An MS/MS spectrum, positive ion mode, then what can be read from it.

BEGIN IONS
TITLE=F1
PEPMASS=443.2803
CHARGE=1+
97.0648 42 C6H9O+
109.0649 14 C7H9O+
173.1325 28 C13H17+
269.1901 77 C19H25O+
275.1643 100 C17H23O3+
276.1676 29
287.1642 17 C18H23O3+
302.1750 51
304.1907 63
305.1939 24
316.1905 22
328.1547 18
425.2637 14
443.2787 76 precursor
END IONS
Ion formula probably C27H39O5+. This scan alone may not settle the call. RT = 6.4 min

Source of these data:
Organism or sample type: Alternaria
MS platform: Q Exactive
Material: fungal culture extract
Method: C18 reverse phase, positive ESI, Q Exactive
Time: 3 weeks
Extract: ethyl acetate
Title: Chemical and Genetic Fungal Diversity
Tags: LCMS, ALTERNARIA
Accession: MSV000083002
